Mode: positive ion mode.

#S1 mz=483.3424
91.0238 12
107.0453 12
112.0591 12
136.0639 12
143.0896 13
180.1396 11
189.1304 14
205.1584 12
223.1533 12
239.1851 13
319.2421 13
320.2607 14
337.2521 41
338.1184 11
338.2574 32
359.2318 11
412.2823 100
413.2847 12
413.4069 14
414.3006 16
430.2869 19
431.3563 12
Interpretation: Likely glycocholic acid, CC(CCC(=O)NCC(=O)O)C1CCC2C3C(O)CC4CC(O)CCC4(C)C3CC(O)C12C or a close isomer (C26H43NO6, [M+NH4]+). Confidence 0.74. Observed at 4.3 min.
Assigned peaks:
- 107.0453 C2H7N2O3+
- 136.0639 C7H8N2O+•
- 205.1584 C14H21O+
- 223.1533 C10H23O5+
- 319.2421 C24H31+
- 337.2521 C24H33O+
- 338.2574 C19H34N2O3+•
- 412.2823 C26H38NO3+ loss of H9NO3

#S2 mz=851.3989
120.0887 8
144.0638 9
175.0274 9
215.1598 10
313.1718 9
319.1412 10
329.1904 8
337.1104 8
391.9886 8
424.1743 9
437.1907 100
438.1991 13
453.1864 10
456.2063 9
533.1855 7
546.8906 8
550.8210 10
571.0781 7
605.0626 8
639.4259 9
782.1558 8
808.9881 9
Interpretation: Best ion formula, uncertain: C48H60NaO12+. This scan alone may not settle the call. Confidence 0.73. Observed at 5.3 min.
Assigned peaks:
- 329.1904 C24H25O+

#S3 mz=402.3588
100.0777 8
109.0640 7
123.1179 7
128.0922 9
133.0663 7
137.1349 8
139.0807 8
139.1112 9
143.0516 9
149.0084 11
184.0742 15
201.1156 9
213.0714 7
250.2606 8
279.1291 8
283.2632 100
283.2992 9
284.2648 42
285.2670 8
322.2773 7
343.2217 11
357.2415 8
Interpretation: Best ion formula, uncertain: C23H48NO4+. This scan alone may not settle the call. Confidence 0.79. Observed at 6.6 min.
Assigned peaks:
- 109.0640 C7H9O+
- 139.1112 C9H15O+
- 283.2632 C18H35O2+
- 283.2992 C19H39O+

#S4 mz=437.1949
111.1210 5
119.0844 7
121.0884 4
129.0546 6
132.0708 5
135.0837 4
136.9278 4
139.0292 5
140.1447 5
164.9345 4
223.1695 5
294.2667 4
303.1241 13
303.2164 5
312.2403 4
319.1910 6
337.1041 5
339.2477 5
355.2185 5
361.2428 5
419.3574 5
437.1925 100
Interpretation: Best ion formula, uncertain: C24H30NaO6+. This scan alone may not settle the call. Observed at 5.6 min.

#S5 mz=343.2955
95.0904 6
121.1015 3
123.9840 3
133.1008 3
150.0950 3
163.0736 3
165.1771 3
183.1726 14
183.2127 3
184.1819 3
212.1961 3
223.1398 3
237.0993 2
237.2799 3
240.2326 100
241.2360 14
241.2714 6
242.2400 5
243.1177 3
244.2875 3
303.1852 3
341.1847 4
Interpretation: The ion is C19H39N2O3+. This scan alone may not settle the call. Confidence 0.97. Observed at 5.1 min.
Assigned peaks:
- 240.2326 C15H30NO+

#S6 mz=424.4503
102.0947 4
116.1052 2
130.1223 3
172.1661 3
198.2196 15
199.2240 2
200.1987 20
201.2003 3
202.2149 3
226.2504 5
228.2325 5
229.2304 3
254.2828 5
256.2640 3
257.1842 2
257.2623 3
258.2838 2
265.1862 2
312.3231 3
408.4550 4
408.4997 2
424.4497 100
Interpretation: Best ion formula, uncertain: C28H58NO+. This scan alone may not settle the call. Observed at 10.9 min.

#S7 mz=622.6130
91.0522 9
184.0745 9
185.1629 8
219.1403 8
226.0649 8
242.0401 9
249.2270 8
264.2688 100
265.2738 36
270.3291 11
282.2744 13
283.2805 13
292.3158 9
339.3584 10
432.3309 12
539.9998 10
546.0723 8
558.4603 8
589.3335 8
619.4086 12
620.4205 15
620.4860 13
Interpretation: C40H80NO3+; most likely C40H79NO3 as [M+H]+. No structure assigned. Observed at 9.5 min.

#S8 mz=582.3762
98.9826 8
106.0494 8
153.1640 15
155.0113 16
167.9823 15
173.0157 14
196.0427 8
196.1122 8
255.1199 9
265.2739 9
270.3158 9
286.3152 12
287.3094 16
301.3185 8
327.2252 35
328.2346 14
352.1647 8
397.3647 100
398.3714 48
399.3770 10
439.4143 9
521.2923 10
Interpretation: Best ion formula, uncertain: C28H57NO9P+. Observed at 8.1 min.

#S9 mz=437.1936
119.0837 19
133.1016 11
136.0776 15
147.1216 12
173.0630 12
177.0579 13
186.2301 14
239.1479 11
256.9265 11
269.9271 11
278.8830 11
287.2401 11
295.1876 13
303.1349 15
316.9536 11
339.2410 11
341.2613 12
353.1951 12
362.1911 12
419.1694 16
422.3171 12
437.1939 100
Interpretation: Best ion formula, uncertain: C24H30NaO6+. This scan alone may not settle the call. Much of the strong signal is not assigned to this ion. Observed at 5.2 min.

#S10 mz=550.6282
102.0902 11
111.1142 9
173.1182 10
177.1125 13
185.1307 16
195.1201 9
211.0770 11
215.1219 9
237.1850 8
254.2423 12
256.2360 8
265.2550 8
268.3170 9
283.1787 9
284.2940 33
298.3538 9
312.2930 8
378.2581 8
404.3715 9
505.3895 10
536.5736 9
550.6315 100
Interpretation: Best ion formula, uncertain: C38H80N+. Observed at 9.2 min.

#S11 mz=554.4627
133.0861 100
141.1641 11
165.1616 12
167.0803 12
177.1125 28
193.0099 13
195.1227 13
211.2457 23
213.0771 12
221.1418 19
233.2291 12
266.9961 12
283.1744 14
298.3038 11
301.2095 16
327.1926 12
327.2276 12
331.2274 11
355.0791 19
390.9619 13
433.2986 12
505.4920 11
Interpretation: Low-mass fragments fit 141.1641 C10H21+, 133.0861 C6H13O3+. Commonly read as 133.0861 (polyethylene glycol unit), though other structures fit. Observed at 8.1 min.

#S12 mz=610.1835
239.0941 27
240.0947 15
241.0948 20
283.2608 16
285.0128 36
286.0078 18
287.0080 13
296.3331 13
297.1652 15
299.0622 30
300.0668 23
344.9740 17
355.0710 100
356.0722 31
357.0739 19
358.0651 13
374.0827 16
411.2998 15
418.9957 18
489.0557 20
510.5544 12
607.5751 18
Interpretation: Reads as siloxane background ion. This scan alone may not settle the call. Confidence 0.93. Observed at 10.9 min.

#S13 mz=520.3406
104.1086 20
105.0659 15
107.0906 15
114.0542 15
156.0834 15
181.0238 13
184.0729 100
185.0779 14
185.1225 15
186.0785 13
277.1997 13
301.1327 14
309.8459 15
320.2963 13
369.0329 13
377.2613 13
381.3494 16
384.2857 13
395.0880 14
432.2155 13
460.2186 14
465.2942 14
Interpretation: C26H51NO7P+; most likely C26H50NO7P as [M+H]+. No structure assigned. Observed at 5.9 min.

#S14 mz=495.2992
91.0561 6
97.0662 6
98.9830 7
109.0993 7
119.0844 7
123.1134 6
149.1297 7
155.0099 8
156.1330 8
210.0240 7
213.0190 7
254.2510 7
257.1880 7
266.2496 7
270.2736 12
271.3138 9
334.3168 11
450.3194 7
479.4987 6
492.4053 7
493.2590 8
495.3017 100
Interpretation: The ion is C29H45NaO3P+. This ion alone may not settle the call. Observed at 8.8 min.

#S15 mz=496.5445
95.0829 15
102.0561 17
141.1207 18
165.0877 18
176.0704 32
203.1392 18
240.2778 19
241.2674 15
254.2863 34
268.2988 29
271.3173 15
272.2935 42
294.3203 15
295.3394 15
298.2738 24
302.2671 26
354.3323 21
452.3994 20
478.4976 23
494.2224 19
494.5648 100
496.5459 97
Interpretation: Best ion formula, uncertain: C33H70NO+. This scan alone may not settle the call. Much of the strong signal is not assigned to this ion. Observed at 9.9 min.

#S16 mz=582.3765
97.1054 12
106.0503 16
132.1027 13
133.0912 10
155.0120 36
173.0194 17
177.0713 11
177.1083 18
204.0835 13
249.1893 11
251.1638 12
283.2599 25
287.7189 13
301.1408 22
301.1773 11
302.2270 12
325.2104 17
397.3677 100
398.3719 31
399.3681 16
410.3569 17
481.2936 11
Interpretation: A weak lead: PS O-22:0, C28H56NO9P, [M+H]+. Confidence 0.57. Observed at 8.0 min.
Assigned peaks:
- 106.0503 C3H8NO3+
- 132.1027 C6H14NO2+
- 251.1638 C15H23O3+
- 301.1408 C11H26O7P+
- 301.1773 C12H30O6P+
- 397.3677 C25H49O3+
- 481.2936 C23H46O8P+

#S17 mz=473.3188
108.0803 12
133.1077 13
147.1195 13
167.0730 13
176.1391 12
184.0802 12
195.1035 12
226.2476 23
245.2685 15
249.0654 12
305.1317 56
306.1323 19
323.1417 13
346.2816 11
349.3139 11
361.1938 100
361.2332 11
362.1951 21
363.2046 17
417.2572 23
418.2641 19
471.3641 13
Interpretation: The ion is C29H46O3P+. This scan alone may not settle the call. Observed at 8.9 min.

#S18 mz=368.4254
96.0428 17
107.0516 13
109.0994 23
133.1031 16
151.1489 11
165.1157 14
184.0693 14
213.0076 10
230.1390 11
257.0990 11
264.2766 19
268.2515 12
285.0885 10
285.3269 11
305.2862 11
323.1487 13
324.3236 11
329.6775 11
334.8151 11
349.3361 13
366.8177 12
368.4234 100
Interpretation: Best ion formula, uncertain: C25H54N+. Much of the strong signal is not assigned to this ion. Observed at 9.2 min.

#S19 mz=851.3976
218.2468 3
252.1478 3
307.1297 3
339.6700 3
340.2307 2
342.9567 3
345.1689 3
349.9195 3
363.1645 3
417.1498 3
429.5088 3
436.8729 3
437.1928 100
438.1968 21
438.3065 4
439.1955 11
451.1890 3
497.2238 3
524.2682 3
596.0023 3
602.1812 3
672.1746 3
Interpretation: Best ion formula, uncertain: C48H60NaO12+. This scan alone may not settle the call. Confidence 0.77. Observed at 5.6 min.

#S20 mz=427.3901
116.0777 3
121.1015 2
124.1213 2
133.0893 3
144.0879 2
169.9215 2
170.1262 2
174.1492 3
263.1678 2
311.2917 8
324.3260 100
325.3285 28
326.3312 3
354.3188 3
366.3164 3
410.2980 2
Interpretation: C25H51N2O3+; most likely C25H50N2O3 as [M+H]+. No structure assigned. This scan alone may not settle the call. Confidence 0.73. Observed at 7.0 min.
Assigned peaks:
- 324.3260 C21H42NO+
Ranked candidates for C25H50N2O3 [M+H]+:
- carboxymethyl-dimethyl-[3-(octadecanoylamino)propyl]azanium, CCCCCCCCCCCCCCCCCC(=O)NCCC[N+](C)(C)CC(=O)[O-]: 26%
- CC(C)CCCCCCCCCCCCCCC(=O)NCCC[N+](C)(C)CC(=O)[O-]: 4%
- other: 70%

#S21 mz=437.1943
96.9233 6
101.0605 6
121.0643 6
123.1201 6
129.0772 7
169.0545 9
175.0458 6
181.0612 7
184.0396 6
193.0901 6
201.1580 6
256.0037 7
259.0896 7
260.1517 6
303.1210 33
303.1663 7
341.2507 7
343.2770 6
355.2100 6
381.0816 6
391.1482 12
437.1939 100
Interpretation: Best ion formula, uncertain: C24H30NaO6+. This scan alone may not settle the call. Observed at 5.6 min.

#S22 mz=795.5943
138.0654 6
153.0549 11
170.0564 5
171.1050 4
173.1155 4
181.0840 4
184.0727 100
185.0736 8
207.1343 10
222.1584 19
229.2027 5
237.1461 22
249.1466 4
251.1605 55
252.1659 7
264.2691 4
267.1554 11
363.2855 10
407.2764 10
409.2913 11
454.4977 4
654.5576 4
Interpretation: Low-mass fragments fit 153.0549 C8H9O3+, 138.0654 C6H8N3O+. Observed at 9.2 min.

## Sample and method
Source given for the study: Pseudomonas aeruginosa group
Acquired on: maXis
Material: sputum culture in artificial CF medium
Setting: pH 7.5
Health: cystic fibrosis
Project: WinCF pH Experiments
